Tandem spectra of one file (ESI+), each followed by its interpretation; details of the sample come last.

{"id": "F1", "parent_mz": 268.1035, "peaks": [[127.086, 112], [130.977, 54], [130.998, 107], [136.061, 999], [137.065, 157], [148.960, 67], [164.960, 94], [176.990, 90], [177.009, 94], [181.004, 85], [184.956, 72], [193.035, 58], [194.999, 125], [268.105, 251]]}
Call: Ion C10H14N5O4+, likely [M+H]+ of C10H13N5O4; structure open. Class: Purine nucleosides. Retention 0.5 min.
Possible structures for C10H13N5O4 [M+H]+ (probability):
- Adenosine, Nc1ncnc2c1ncn2C1OC(CO)C(O)C1O 29%
- 2-(6-aminopurin-9-yl)-5-methoxyoxolane-3,4-diol, COC1OC(n2cnc3c(N)ncnc32)C(O)C1O 4%
- not listed 67%
Peak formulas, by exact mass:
- 268.105 = precursor
- 193.035 = C7H5N4O3+ (C3H9NO lost)
- 136.061 = C5H6N5+
- 127.086 = C6H11N2O+

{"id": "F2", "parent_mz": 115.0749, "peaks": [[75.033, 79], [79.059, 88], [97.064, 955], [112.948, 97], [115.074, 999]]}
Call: Ion C6H11O2+, likely [M+H]+ of C6H10O2; structure open. Retention 0.6 min.
Possible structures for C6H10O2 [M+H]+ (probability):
- Gamma-Caprolactone, CCC1CCC(=O)O1 34%
- not listed 66%
Peak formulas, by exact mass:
- 115.074 = precursor
- 97.064 = C6H9O+ (H2O lost)

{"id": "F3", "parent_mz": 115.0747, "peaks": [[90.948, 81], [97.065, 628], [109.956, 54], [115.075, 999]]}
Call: Best ion formula, uncertain: C6H11O2+. Retention 0.7 min.
Peak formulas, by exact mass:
- 115.075 = precursor
- 97.065 = C6H9O+ (H2O lost)

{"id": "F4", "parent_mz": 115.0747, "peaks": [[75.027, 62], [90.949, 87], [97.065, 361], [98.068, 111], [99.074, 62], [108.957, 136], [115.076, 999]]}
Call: Ion formula C6H11O2+; adduct and structure open. A better scan would help confirm this. Retention 0.8 min.

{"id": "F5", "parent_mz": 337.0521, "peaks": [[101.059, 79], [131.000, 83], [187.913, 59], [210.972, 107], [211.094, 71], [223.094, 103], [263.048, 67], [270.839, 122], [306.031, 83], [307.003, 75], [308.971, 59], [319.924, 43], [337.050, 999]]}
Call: Ion formula C13H14NaO9+; adduct and structure open. Another ion of the same compound would help confirm this. Retention 1.0 min.

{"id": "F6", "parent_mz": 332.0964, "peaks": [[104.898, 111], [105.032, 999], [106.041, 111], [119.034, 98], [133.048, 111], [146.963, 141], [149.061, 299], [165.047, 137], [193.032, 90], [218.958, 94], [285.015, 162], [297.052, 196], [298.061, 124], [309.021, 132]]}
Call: Ion formula C13H18NO9+; adduct and structure open. A better scan would help confirm this. Retention 1.1 min.

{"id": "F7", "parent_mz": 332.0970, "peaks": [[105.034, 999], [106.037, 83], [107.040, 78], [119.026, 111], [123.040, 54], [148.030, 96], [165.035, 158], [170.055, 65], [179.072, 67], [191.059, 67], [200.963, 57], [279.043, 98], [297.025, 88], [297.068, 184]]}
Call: Ion C13H18NO9+, likely [M+NH4]+ of C13H14O9; structure open. A better scan would help confirm this. Retention 1.1 min.
Possible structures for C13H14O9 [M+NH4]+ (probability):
- 2-benzoyloxy-3,4,5-trihydroxyhexanedioic acid, O=C(OC(C(=O)O)C(O)C(O)C(O)C(=O)O)c1ccccc1 45%
- O=C(OC(C(O)C(=O)O)C(O)C(O)C(=O)O)c1ccccc1 (in silico) 4%
- not listed 51%
Peak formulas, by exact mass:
- 105.034 = C7H5O+

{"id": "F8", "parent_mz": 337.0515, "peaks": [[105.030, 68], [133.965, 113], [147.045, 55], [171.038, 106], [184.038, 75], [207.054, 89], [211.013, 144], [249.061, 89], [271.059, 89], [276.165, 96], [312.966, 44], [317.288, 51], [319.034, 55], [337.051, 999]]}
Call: Ion formula C13H14NaO9+; adduct and structure open. Another ion of the same compound would help confirm this. Retention 1.2 min.

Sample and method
Source: Citrus sinensis
Instrument: maXis 4G
This injection: material: leaf; extract: ethanol (100%)
Title: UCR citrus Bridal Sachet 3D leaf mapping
Keywords: citrus, orange, HLB, greening, leaf
